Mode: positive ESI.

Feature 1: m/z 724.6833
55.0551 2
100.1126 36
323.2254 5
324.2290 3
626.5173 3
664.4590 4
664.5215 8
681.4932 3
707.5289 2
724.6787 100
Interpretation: Small ions: 100.1126 C6H14N+, 55.0551 C4H7+. Tentative formulas, best first: C45H90NO5+, score 0.37. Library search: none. RT 723 s.

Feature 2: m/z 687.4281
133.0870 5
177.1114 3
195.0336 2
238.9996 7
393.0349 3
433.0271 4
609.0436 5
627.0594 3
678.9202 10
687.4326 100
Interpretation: Small ions: 133.0870 C6H13O3+. No confident formula. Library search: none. RT 727 s.

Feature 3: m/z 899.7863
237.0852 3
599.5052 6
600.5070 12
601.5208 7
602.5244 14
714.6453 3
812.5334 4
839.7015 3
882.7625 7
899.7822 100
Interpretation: Best ion formula, uncertain: C57H104NO6+. The selected precursor is its M+1 isotope peak. RT 783 s.

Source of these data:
Organism or sample type: Mus musculus
Study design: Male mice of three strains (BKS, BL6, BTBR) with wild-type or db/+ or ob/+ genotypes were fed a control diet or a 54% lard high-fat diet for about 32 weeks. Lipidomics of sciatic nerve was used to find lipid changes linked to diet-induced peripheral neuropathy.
Material: sciatic nerve
Method: QTOF positive mode
Strain: BTBR
Genotype: ob/+ heterozygote
Time: 36 weeks of age
Treatment: control diet
Dataset: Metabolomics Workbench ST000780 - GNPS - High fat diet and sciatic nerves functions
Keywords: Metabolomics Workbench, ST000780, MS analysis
